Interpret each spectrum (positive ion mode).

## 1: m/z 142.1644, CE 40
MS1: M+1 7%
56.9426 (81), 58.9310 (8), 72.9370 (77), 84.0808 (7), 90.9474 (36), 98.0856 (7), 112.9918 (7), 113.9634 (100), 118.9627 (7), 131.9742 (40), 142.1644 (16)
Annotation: Likely inorganic or metal-containing ion. tR 149 s.

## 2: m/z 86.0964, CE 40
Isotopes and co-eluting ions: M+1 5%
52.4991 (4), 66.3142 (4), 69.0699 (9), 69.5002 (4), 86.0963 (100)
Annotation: Composition C5H12N+; not identified further. Possibly formed in the source. tR 150 s.

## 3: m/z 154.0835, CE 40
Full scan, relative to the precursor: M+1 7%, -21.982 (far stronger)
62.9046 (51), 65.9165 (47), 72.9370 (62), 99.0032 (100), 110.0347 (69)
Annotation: Composition C6H13NNaO2+; not identified further. This ion alone may not settle the call. tR 150 s.

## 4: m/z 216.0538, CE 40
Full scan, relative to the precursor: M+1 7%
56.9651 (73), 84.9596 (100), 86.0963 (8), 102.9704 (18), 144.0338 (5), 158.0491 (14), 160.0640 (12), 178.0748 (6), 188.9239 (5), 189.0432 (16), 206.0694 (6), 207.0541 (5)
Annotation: Likely calcium adduct ion: CaC7H14NO4+. tR 150 s.

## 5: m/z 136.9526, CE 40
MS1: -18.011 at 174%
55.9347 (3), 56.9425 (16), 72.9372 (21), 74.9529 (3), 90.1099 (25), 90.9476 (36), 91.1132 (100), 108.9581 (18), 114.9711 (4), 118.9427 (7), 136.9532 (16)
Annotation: Likely inorganic or metal-containing ion. A better scan would help confirm this. tR 151 s.

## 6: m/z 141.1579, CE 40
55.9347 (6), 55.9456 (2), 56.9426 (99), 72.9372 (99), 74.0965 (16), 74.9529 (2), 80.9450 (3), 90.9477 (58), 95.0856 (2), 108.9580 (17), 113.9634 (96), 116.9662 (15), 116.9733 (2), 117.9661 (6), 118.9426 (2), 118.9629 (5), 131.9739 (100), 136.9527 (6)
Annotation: Likely inorganic or metal-containing ion. tR 151 s.

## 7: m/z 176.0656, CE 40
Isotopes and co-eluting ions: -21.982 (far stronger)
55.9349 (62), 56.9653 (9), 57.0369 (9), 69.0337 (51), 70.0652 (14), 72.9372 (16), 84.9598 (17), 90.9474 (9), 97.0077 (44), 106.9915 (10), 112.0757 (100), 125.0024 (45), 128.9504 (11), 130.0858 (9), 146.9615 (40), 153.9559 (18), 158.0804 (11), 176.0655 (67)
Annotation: Formula: undetermined. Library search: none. tR 151 s.

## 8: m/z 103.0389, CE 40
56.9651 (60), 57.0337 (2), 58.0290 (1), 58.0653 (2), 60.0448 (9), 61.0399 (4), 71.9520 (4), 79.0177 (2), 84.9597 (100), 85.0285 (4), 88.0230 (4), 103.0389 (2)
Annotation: Composition C4H7O3+; not identified further. A better scan would help confirm this. Much of the strong signal is not assigned to this ion. The spectrum may be mixed. tR 152 s.

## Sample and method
Organism: Canis lupus familiaris
MS platform: Thermo Q Exactive Orbitrap
Material: serum
Run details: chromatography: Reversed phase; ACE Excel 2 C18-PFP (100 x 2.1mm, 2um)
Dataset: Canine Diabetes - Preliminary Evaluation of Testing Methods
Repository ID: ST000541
